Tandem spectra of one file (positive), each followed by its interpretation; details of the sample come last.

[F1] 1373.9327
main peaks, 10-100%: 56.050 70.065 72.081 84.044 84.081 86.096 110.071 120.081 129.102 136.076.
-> Fragments with one fitting formula: 136.076 C8H10NO+, 129.102 C6H13N2O+, 120.081 C8H10N+, 110.071 C5H8N3+, 86.096 C5H12N+, 84.081 C5H10N+, 84.044 C4H6NO+, 72.081 C4H10N+, 70.065 C4H8N+, 56.050 C3H6N+. Often a marker: 136.076 (tyrosine immonium), 120.081 (phenylalanine immonium), 110.071 (histidine immonium); isomers are possible. No confident formula. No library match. RT = 316 s

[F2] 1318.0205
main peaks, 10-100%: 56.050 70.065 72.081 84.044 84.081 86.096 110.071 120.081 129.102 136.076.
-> Fragments with one fitting formula: 136.076 C8H10NO+, 129.102 C6H13N2O+, 120.081 C8H10N+, 110.071 C5H8N3+, 86.096 C5H12N+, 84.081 C5H10N+, 84.044 C4H6NO+, 72.081 C4H10N+, 70.065 C4H8N+, 56.050 C3H6N+. Often a marker: 136.076 (tyrosine immonium), 120.081 (phenylalanine immonium), 110.071 (histidine immonium); isomers are possible. No confident formula. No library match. RT = 318 s

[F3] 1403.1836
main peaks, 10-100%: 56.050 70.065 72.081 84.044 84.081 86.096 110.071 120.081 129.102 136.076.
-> Fragments with one fitting formula: 136.076 C8H10NO+, 129.102 C6H13N2O+, 120.081 C8H10N+, 110.071 C5H8N3+, 86.096 C5H12N+, 84.081 C5H10N+, 84.044 C4H6NO+, 72.081 C4H10N+, 70.065 C4H8N+, 56.050 C3H6N+. Often a marker: 136.076 (tyrosine immonium), 120.081 (phenylalanine immonium), 110.071 (histidine immonium); isomers are possible. No confident formula. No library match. RT = 317 s

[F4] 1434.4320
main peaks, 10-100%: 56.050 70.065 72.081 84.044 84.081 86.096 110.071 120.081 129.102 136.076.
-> Fragments with one fitting formula: 136.076 C8H10NO+, 129.102 C6H13N2O+, 120.081 C8H10N+, 110.071 C5H8N3+, 86.096 C5H12N+, 84.081 C5H10N+, 84.044 C4H6NO+, 72.081 C4H10N+, 70.065 C4H8N+, 56.050 C3H6N+. Often a marker: 136.076 (tyrosine immonium), 120.081 (phenylalanine immonium), 110.071 (histidine immonium); isomers are possible. No confident formula. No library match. RT = 314 s

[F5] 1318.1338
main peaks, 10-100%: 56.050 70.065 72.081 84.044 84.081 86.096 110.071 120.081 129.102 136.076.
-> Fragments with one fitting formula: 136.076 C8H10NO+, 129.102 C6H13N2O+, 120.081 C8H10N+, 110.071 C5H8N3+, 86.096 C5H12N+, 84.081 C5H10N+, 84.044 C4H6NO+, 72.081 C4H10N+, 70.065 C4H8N+, 56.050 C3H6N+. Often a marker: 136.076 (tyrosine immonium), 120.081 (phenylalanine immonium), 110.071 (histidine immonium); isomers are possible. No confident formula. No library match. RT = 316 s

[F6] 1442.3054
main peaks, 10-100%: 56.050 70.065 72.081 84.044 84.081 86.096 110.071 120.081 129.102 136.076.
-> Fragments with one fitting formula: 136.076 C8H10NO+, 129.102 C6H13N2O+, 120.081 C8H10N+, 110.071 C5H8N3+, 86.096 C5H12N+, 84.081 C5H10N+, 84.044 C4H6NO+, 72.081 C4H10N+, 70.065 C4H8N+, 56.050 C3H6N+. Often a marker: 136.076 (tyrosine immonium), 120.081 (phenylalanine immonium), 110.071 (histidine immonium); isomers are possible. No confident formula. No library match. RT = 314 s

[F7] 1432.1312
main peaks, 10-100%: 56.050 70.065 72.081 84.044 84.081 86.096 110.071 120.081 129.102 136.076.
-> Fragments with one fitting formula: 136.076 C8H10NO+, 129.102 C6H13N2O+, 120.081 C8H10N+, 110.071 C5H8N3+, 86.096 C5H12N+, 84.081 C5H10N+, 84.044 C4H6NO+, 72.081 C4H10N+, 70.065 C4H8N+, 56.050 C3H6N+. Often a marker: 136.076 (tyrosine immonium), 120.081 (phenylalanine immonium), 110.071 (histidine immonium); isomers are possible. No confident formula. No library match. RT = 315 s

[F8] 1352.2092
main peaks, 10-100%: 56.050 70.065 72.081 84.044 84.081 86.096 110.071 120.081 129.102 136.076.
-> Fragments with one fitting formula: 136.076 C8H10NO+, 129.102 C6H13N2O+, 120.081 C8H10N+, 110.071 C5H8N3+, 86.096 C5H12N+, 84.081 C5H10N+, 84.044 C4H6NO+, 72.081 C4H10N+, 70.065 C4H8N+, 56.050 C3H6N+. Often a marker: 120.081 (phenylalanine immonium), 110.071 (histidine immonium), 86.096 (leucine or isoleucine immonium); isomers are possible. No confident formula. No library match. RT = 313 s

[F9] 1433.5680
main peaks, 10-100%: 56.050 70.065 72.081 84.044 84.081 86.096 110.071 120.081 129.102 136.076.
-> Fragments with one fitting formula: 136.076 C8H10NO+, 129.102 C6H13N2O+, 120.081 C8H10N+, 110.071 C5H8N3+, 86.096 C5H12N+, 84.081 C5H10N+, 84.044 C4H6NO+, 72.081 C4H10N+, 70.065 C4H8N+, 56.050 C3H6N+. Often a marker: 120.081 (phenylalanine immonium), 110.071 (histidine immonium), 86.096 (leucine or isoleucine immonium); isomers are possible. No confident formula. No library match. RT = 314 s

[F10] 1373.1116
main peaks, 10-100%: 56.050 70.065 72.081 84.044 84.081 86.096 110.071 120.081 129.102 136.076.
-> Fragments with one fitting formula: 136.076 C8H10NO+, 129.102 C6H13N2O+, 120.081 C8H10N+, 110.071 C5H8N3+, 86.096 C5H12N+, 84.081 C5H10N+, 84.044 C4H6NO+, 72.081 C4H10N+, 70.065 C4H8N+, 56.050 C3H6N+. Often a marker: 136.076 (tyrosine immonium), 120.081 (phenylalanine immonium), 110.071 (histidine immonium); isomers are possible. No confident formula. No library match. RT = 316 s

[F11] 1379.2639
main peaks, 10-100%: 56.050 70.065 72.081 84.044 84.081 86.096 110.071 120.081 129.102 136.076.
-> Fragments with one fitting formula: 136.076 C8H10NO+, 129.102 C6H13N2O+, 120.081 C8H10N+, 110.071 C5H8N3+, 86.096 C5H12N+, 84.081 C5H10N+, 84.044 C4H6NO+, 72.081 C4H10N+, 70.065 C4H8N+, 56.050 C3H6N+. Often a marker: 136.076 (tyrosine immonium), 120.081 (phenylalanine immonium), 110.071 (histidine immonium); isomers are possible. No confident formula. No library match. RT = 315 s

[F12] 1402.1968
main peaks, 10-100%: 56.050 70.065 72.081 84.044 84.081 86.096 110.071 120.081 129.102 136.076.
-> Fragments with one fitting formula: 136.076 C8H10NO+, 129.102 C6H13N2O+, 120.081 C8H10N+, 110.071 C5H8N3+, 86.096 C5H12N+, 84.081 C5H10N+, 84.044 C4H6NO+, 72.081 C4H10N+, 70.065 C4H8N+, 56.050 C3H6N+. Often a marker: 136.076 (tyrosine immonium), 120.081 (phenylalanine immonium), 110.071 (histidine immonium); isomers are possible. No confident formula. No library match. RT = 318 s

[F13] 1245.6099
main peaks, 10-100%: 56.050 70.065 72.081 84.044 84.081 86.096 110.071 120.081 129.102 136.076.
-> Fragments with one fitting formula: 136.076 C8H10NO+, 129.102 C6H13N2O+, 120.081 C8H10N+, 110.071 C5H8N3+, 86.096 C5H12N+, 84.081 C5H10N+, 84.044 C4H6NO+, 72.081 C4H10N+, 70.065 C4H8N+, 56.050 C3H6N+. Often a marker: 136.076 (tyrosine immonium), 120.081 (phenylalanine immonium), 110.071 (histidine immonium); isomers are possible. No confident formula. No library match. RT = 317 s

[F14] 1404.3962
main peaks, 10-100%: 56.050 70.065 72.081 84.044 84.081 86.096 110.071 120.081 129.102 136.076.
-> Fragments with one fitting formula: 136.076 C8H10NO+, 129.102 C6H13N2O+, 120.081 C8H10N+, 110.071 C5H8N3+, 86.096 C5H12N+, 84.081 C5H10N+, 84.044 C4H6NO+, 72.081 C4H10N+, 70.065 C4H8N+, 56.050 C3H6N+. Often a marker: 136.076 (tyrosine immonium), 120.081 (phenylalanine immonium), 110.071 (histidine immonium); isomers are possible. No confident formula. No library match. RT = 318 s

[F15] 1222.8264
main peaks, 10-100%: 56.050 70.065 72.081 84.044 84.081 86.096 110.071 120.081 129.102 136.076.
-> Fragments with one fitting formula: 136.076 C8H10NO+, 129.102 C6H13N2O+, 120.081 C8H10N+, 110.071 C5H8N3+, 86.096 C5H12N+, 84.081 C5H10N+, 84.044 C4H6NO+, 72.081 C4H10N+, 70.065 C4H8N+, 56.050 C3H6N+. Often a marker: 120.081 (phenylalanine immonium), 110.071 (histidine immonium), 86.096 (leucine or isoleucine immonium); isomers are possible. No confident formula. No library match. RT = 313 s

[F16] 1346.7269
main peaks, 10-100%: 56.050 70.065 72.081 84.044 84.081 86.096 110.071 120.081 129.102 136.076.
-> Fragments with one fitting formula: 136.076 C8H10NO+, 129.102 C6H13N2O+, 120.081 C8H10N+, 110.071 C5H8N3+, 86.096 C5H12N+, 84.081 C5H10N+, 84.044 C4H6NO+, 72.081 C4H10N+, 70.065 C4H8N+, 56.050 C3H6N+. Often a marker: 136.076 (tyrosine immonium), 120.081 (phenylalanine immonium), 110.071 (histidine immonium); isomers are possible. No confident formula. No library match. RT = 312 s

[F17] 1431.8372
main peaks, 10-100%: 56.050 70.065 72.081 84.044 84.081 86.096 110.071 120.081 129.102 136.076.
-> Fragments with one fitting formula: 136.076 C8H10NO+, 129.102 C6H13N2O+, 120.081 C8H10N+, 110.071 C5H8N3+, 86.096 C5H12N+, 84.081 C5H10N+, 84.044 C4H6NO+, 72.081 C4H10N+, 70.065 C4H8N+, 56.050 C3H6N+. Often a marker: 136.076 (tyrosine immonium), 120.081 (phenylalanine immonium), 110.071 (histidine immonium); isomers are possible. No confident formula. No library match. RT = 317 s

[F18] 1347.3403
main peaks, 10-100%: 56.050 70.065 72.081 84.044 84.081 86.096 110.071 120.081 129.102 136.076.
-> Fragments with one fitting formula: 136.076 C8H10NO+, 129.102 C6H13N2O+, 120.081 C8H10N+, 110.071 C5H8N3+, 86.096 C5H12N+, 84.081 C5H10N+, 84.044 C4H6NO+, 72.081 C4H10N+, 70.065 C4H8N+, 56.050 C3H6N+. Often a marker: 136.076 (tyrosine immonium), 120.081 (phenylalanine immonium), 110.071 (histidine immonium); isomers are possible. No confident formula. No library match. RT = 317 s

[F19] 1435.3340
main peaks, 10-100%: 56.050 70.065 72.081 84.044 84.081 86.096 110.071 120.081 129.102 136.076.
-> Fragments with one fitting formula: 136.076 C8H10NO+, 129.102 C6H13N2O+, 120.081 C8H10N+, 110.071 C5H8N3+, 86.096 C5H12N+, 84.081 C5H10N+, 84.044 C4H6NO+, 72.081 C4H10N+, 70.065 C4H8N+, 56.050 C3H6N+. Often a marker: 136.076 (tyrosine immonium), 120.081 (phenylalanine immonium), 110.071 (histidine immonium); isomers are possible. No confident formula. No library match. RT = 313 s

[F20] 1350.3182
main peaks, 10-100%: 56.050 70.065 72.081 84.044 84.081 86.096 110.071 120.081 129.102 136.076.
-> Fragments with one fitting formula: 136.076 C8H10NO+, 129.102 C6H13N2O+, 120.081 C8H10N+, 110.071 C5H8N3+, 86.096 C5H12N+, 84.081 C5H10N+, 84.044 C4H6NO+, 72.081 C4H10N+, 70.065 C4H8N+, 56.050 C3H6N+. Often a marker: 136.076 (tyrosine immonium), 120.081 (phenylalanine immonium), 110.071 (histidine immonium); isomers are possible. No confident formula. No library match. RT = 314 s

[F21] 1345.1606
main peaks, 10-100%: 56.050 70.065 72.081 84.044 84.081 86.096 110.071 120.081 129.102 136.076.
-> Fragments with one fitting formula: 136.076 C8H10NO+, 129.102 C6H13N2O+, 120.081 C8H10N+, 110.071 C5H8N3+, 86.096 C5H12N+, 84.081 C5H10N+, 84.044 C4H6NO+, 72.081 C4H10N+, 70.065 C4H8N+, 56.050 C3H6N+. Often a marker: 136.076 (tyrosine immonium), 120.081 (phenylalanine immonium), 110.071 (histidine immonium); isomers are possible. No confident formula. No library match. RT = 315 s

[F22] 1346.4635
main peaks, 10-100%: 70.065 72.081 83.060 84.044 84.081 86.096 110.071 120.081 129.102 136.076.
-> Fragments with one fitting formula: 136.076 C8H10NO+, 129.102 C6H13N2O+, 120.081 C8H10N+, 110.071 C5H8N3+, 86.096 C5H12N+, 84.081 C5H10N+, 84.044 C4H6NO+, 83.060 C4H7N2+, 72.081 C4H10N+, 70.065 C4H8N+. Often a marker: 136.076 (tyrosine immonium), 120.081 (phenylalanine immonium), 110.071 (histidine immonium); isomers are possible. No confident formula. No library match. RT = 315 s

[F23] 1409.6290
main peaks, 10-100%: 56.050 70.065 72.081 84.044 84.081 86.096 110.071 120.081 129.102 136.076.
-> Fragments with one fitting formula: 136.076 C8H10NO+, 129.102 C6H13N2O+, 120.081 C8H10N+, 110.071 C5H8N3+, 86.096 C5H12N+, 84.081 C5H10N+, 84.044 C4H6NO+, 72.081 C4H10N+, 70.065 C4H8N+, 56.050 C3H6N+. Often a marker: 136.076 (tyrosine immonium), 120.081 (phenylalanine immonium), 110.071 (histidine immonium); isomers are possible. No confident formula. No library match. RT = 313 s

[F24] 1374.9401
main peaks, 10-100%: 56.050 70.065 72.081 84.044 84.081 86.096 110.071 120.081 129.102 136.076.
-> Fragments with one fitting formula: 136.076 C8H10NO+, 129.102 C6H13N2O+, 120.081 C8H10N+, 110.071 C5H8N3+, 86.096 C5H12N+, 84.081 C5H10N+, 84.044 C4H6NO+, 72.081 C4H10N+, 70.065 C4H8N+, 56.050 C3H6N+. Often a marker: 136.076 (tyrosine immonium), 120.081 (phenylalanine immonium), 110.071 (histidine immonium); isomers are possible. No confident formula. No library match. RT = 313 s

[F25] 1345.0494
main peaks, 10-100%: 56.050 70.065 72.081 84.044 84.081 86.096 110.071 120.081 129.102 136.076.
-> Fragments with one fitting formula: 136.076 C8H10NO+, 129.102 C6H13N2O+, 120.081 C8H10N+, 110.071 C5H8N3+, 86.096 C5H12N+, 84.081 C5H10N+, 84.044 C4H6NO+, 72.081 C4H10N+, 70.065 C4H8N+, 56.050 C3H6N+. Often a marker: 136.076 (tyrosine immonium), 120.081 (phenylalanine immonium), 110.071 (histidine immonium); isomers are possible. No confident formula. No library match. RT = 316 s

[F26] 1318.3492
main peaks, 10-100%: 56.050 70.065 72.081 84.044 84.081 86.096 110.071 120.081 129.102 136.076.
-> Fragments with one fitting formula: 136.076 C8H10NO+, 129.102 C6H13N2O+, 120.081 C8H10N+, 110.071 C5H8N3+, 86.096 C5H12N+, 84.081 C5H10N+, 84.044 C4H6NO+, 72.081 C4H10N+, 70.065 C4H8N+, 56.050 C3H6N+. Often a marker: 136.076 (tyrosine immonium), 120.081 (phenylalanine immonium), 110.071 (histidine immonium); isomers are possible. No confident formula. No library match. RT = 314 s

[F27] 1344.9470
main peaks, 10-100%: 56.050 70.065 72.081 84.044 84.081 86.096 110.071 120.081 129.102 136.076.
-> Fragments with one fitting formula: 136.076 C8H10NO+, 129.102 C6H13N2O+, 120.081 C8H10N+, 110.071 C5H8N3+, 86.096 C5H12N+, 84.081 C5H10N+, 84.044 C4H6NO+, 72.081 C4H10N+, 70.065 C4H8N+, 56.050 C3H6N+. Often a marker: 136.076 (tyrosine immonium), 120.081 (phenylalanine immonium), 110.071 (histidine immonium); isomers are possible. No confident formula. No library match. RT = 312 s

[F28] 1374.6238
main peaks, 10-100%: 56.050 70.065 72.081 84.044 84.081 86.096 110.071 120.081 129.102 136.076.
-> Fragments with one fitting formula: 136.076 C8H10NO+, 129.102 C6H13N2O+, 120.081 C8H10N+, 110.071 C5H8N3+, 86.096 C5H12N+, 84.081 C5H10N+, 84.044 C4H6NO+, 72.081 C4H10N+, 70.065 C4H8N+, 56.050 C3H6N+. Often a marker: 136.076 (tyrosine immonium), 120.081 (phenylalanine immonium), 110.071 (histidine immonium); isomers are possible. No confident formula. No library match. RT = 313 s

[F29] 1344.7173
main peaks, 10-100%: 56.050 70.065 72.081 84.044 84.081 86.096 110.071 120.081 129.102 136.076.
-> Fragments with one fitting formula: 136.076 C8H10NO+, 129.102 C6H13N2O+, 120.081 C8H10N+, 110.071 C5H8N3+, 86.096 C5H12N+, 84.081 C5H10N+, 84.044 C4H6NO+, 72.081 C4H10N+, 70.065 C4H8N+, 56.050 C3H6N+. Often a marker: 136.076 (tyrosine immonium), 120.081 (phenylalanine immonium), 110.071 (histidine immonium); isomers are possible. No confident formula. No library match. RT = 315 s

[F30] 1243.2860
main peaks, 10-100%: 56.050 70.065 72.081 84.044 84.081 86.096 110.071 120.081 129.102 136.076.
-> Fragments with one fitting formula: 136.076 C8H10NO+, 129.102 C6H13N2O+, 120.081 C8H10N+, 110.071 C5H8N3+, 86.096 C5H12N+, 84.081 C5H10N+, 84.044 C4H6NO+, 72.081 C4H10N+, 70.065 C4H8N+, 56.050 C3H6N+. Often a marker: 136.076 (tyrosine immonium), 120.081 (phenylalanine immonium), 110.071 (histidine immonium); isomers are possible. No confident formula. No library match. RT = 314 s

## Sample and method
Organism or sample type: Mus musculus
MS platform: Q Exactive
This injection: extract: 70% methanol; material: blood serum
Title: BAAT knockout mouse metabolome
MassIVE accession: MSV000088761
